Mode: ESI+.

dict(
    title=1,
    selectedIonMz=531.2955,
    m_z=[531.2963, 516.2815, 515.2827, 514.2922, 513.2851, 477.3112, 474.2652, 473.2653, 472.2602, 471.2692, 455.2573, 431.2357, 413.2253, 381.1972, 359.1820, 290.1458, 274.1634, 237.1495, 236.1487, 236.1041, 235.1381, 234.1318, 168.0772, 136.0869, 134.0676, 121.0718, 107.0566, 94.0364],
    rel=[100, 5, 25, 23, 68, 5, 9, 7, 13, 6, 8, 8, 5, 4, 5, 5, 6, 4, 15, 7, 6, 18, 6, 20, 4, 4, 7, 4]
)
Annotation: Mass differences fit H2O to 513.2851. Low-mass fragments fit 168.0772 C7H10N3O2+, 136.0869 C7H10N3+. Formula: undetermined. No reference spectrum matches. RT 169 s.

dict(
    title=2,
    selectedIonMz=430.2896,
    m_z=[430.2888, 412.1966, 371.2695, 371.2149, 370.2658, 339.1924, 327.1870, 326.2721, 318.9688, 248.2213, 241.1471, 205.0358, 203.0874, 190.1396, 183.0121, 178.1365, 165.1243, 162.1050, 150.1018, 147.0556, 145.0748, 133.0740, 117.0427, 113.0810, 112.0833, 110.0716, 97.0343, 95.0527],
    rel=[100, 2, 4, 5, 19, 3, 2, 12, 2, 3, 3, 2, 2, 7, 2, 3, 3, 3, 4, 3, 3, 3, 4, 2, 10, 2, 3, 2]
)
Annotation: Mass differences fit C3H9N to 371.2149. Low-mass fragments fit 110.0716 C5H8N3+. Formula: undetermined. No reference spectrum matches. RT 178 s.

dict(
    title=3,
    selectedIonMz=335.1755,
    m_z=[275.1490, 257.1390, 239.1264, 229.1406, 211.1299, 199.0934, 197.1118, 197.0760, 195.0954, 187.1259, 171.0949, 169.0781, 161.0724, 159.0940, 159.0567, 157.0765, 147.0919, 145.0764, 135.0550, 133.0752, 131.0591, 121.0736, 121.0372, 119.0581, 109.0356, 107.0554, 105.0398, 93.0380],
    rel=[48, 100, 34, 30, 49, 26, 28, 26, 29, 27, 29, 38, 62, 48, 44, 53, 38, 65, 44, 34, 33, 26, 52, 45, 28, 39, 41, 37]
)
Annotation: Low-mass fragments fit 157.0765 C10H9N2+, 147.0919 C9H11N2+, 145.0764 C9H9N2+. Formula: undetermined. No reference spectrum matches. RT 200 s.

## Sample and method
Species: Lobophytum sp.
Acquired on: maXis
Study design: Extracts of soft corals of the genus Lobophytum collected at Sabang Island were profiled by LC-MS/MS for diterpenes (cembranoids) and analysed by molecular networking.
Sample metadata: material: soft coral extract
Study: Soft Coral Lobophytum in Sabang Island 2020
